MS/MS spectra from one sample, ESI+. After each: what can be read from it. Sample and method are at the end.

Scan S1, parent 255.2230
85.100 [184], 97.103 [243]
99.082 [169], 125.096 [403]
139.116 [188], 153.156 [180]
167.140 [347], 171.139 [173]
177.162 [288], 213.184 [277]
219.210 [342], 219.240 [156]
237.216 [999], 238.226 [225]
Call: Formula: undetermined. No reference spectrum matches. Retention 6.0 min.

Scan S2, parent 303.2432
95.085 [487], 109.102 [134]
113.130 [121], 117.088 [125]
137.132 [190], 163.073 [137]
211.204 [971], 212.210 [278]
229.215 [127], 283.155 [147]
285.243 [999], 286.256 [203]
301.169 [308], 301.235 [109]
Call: Small ions: 109.102 C8H13+. Formula: undetermined. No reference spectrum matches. Retention 6.5 min.

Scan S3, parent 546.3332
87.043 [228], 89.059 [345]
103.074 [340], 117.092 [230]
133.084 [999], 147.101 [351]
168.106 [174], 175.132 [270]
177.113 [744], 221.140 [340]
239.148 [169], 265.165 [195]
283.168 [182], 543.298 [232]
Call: Small ions: 89.059 C4H9O2+, 87.043 C4H7O2+. Possible markers: 89.059 (polyethylene glycol unit). Formula: undetermined. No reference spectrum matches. Retention 5.1 min.

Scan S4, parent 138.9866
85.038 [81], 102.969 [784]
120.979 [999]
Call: Reads as inorganic or metal-containing ion. A better scan would help confirm this. Retention 4.0 min.

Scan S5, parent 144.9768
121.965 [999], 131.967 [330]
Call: Reads as inorganic or metal-containing ion. A better scan would help confirm this. Retention 8.8 min.

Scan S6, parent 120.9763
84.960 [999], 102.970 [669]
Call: Reads as inorganic or metal-containing ion. A better scan would help confirm this. Retention 5.0 min.

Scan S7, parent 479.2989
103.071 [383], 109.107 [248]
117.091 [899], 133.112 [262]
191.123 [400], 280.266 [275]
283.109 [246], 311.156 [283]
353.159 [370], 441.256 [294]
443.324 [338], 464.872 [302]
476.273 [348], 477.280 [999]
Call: Neutral losses: HCl to 443.324. Formula: undetermined. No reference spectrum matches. Retention 4.5 min.

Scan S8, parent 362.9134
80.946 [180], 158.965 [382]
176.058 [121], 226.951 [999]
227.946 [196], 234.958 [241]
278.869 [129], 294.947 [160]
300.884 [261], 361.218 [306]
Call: Reads as inorganic or metal-containing ion. A better scan would help confirm this. Retention 9.9 min.

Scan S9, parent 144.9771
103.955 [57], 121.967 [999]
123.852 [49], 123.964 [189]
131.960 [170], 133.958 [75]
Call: Reads as inorganic or metal-containing ion. A better scan would help confirm this. Retention 9.6 min.

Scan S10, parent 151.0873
82.943 [223], 110.092 [270]
133.077 [198] C8H9N2+ loss of H2O, 135.066 [355]
151.089 [999]
Call: Ion formula probably C8H11N2O+. A better scan would help confirm this. Retention 9.9 min.
Structure candidates for C8H10N2O [M+H]+, most likely first: 4`-Aminoacetanilide, CC(=O)Nc1ccc(N)cc1 (0.26) | 3-Aminoacetanilide, CC(=O)Nc1cccc(N)c1 (0.19) | 2,5-dimethyl-3a,7a-dihydro-[1,3]oxazolo[4,5-b]pyridine, CC1=NC2N=C(C)OC2C=C1 (0.04) | not listed (0.51)

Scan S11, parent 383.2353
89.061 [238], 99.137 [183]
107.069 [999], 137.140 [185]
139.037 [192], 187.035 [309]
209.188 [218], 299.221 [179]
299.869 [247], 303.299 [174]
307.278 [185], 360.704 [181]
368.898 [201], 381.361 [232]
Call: Small ions: 107.069 C4H11O3+, 89.061 C4H9O2+. Possible markers: 89.061 (polyethylene glycol unit). Formula: undetermined. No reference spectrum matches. Retention 6.9 min.

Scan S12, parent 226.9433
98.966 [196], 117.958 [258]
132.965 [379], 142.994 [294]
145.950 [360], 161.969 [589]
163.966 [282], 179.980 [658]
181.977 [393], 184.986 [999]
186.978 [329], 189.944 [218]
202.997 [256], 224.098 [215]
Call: Reads as inorganic or metal-containing ion. A better scan would help confirm this. Retention 10.0 min.

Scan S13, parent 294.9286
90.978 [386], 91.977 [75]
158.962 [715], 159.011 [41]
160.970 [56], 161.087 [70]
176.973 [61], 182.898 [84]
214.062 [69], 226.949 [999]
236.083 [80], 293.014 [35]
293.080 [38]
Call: Reads as inorganic or metal-containing ion. Retention 10.0 min.

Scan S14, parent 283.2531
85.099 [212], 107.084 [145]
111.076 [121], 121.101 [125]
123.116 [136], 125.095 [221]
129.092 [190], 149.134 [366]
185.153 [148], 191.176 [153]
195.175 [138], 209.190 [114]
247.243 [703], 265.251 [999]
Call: Formula: undetermined. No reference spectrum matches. Retention 7.7 min.

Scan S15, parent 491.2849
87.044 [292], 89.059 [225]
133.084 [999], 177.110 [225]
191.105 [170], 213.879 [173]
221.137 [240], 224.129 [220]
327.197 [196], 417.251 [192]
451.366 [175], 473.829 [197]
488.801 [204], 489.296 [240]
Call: Small ions: 89.059 C4H9O2+, 87.044 C4H7O2+. Possible markers: 89.059 (polyethylene glycol unit). Formula: undetermined. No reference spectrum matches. Retention 5.2 min.

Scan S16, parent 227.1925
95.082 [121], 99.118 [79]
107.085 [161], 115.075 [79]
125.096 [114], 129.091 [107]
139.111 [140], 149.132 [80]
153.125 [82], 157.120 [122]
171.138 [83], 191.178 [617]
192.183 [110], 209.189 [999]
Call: Formula: undetermined. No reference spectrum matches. Retention 6.5 min.

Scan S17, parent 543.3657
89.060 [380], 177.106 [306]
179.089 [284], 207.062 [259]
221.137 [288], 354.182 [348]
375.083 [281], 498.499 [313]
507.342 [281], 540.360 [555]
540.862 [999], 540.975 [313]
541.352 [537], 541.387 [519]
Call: Neutral losses: 2 H2O to 507.342. Small ions: 89.060 C4H9O2+. Possible markers: 89.060 (polyethylene glycol unit). Formula: undetermined. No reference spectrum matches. Retention 7.6 min.

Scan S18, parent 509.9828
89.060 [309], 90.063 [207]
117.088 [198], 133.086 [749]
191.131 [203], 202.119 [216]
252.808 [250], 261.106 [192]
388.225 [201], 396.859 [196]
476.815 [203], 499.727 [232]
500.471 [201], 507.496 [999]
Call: Small ions: 89.060 C4H9O2+. Possible markers: 89.060 (polyethylene glycol unit). Formula: undetermined. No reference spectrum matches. Retention 5.0 min.

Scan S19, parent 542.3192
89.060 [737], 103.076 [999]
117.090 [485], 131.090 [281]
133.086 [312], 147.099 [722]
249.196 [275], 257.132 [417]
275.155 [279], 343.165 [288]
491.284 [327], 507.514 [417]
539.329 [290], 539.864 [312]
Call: Ion formula probably C24H48NO12+. A better scan would help confirm this. Retention 5.3 min.

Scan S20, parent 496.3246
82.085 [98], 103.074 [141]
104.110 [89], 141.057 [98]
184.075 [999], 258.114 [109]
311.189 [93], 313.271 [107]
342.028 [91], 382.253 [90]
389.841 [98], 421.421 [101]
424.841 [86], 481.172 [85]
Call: Ranked ion formulas (unconfirmed): C27H46NO7+ (52% of fragment height). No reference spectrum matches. Retention 5.9 min.

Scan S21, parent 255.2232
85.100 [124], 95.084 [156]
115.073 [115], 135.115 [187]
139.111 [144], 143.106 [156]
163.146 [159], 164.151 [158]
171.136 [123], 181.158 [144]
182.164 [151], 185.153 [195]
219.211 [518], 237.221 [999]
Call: Formula: undetermined. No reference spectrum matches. Retention 7.2 min.

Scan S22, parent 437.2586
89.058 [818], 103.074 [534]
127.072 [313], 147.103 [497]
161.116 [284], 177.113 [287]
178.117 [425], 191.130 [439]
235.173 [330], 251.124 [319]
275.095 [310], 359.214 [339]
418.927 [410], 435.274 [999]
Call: Neutral losses: C6H6 to 359.214. Small ions: 89.058 C4H9O2+. Possible markers: 89.058 (polyethylene glycol unit). Formula: undetermined. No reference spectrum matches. Retention 4.4 min.

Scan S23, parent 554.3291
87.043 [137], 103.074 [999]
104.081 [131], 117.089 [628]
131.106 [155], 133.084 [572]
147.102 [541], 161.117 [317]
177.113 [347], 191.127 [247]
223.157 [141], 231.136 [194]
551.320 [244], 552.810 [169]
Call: Small ions: 104.081 C3H10N3O+, 87.043 C4H7O2+. Formula: undetermined. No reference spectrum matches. Retention 4.7 min.

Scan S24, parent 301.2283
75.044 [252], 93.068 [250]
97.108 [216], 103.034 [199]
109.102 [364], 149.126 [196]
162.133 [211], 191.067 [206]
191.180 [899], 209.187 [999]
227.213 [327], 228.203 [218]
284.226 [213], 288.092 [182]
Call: Small ions: 109.102 C8H13+, 75.044 C3H7O2+. Formula: undetermined. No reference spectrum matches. Retention 6.0 min.

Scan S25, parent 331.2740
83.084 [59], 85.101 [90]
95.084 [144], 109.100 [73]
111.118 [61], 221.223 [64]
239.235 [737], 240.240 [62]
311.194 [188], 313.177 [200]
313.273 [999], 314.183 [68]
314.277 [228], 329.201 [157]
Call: Small ions: 111.118 C8H15+, 85.101 C6H13+, 83.084 C6H11+. Formula: undetermined. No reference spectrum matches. Retention 7.2 min.

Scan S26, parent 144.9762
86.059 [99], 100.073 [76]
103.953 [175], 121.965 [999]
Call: Reads as inorganic or metal-containing ion. A better scan would help confirm this. Retention 9.0 min.

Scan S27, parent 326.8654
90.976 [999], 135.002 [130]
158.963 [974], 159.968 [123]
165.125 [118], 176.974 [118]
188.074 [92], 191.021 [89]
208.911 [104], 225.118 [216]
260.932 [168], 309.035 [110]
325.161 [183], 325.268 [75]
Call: Reads as inorganic or metal-containing ion. A better scan would help confirm this. Retention 9.9 min.

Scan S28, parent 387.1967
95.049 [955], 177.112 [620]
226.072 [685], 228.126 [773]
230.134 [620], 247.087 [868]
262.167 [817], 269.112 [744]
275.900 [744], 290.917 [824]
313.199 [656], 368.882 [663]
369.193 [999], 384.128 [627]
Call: Neutral losses: C2H2O3 to 313.199. Formula: undetermined. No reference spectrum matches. Retention 4.2 min.

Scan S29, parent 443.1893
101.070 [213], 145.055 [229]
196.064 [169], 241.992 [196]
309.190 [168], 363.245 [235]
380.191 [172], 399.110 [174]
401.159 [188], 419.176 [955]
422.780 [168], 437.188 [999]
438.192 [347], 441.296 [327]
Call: Small ions: 101.070 C4H9N2O+. Formula: undetermined. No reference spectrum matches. Retention 6.1 min.

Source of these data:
Sample origin: Homo sapiens
Instrument: maXis
Study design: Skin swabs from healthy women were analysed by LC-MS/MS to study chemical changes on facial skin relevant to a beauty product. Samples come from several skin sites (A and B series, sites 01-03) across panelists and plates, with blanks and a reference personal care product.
Method: C18 reverse phase, ESI positive, maXis
Material: facial skin swab
Extract: ethanol-water 1:1
Clinical group: healthy
Title: Shiseido skin samples
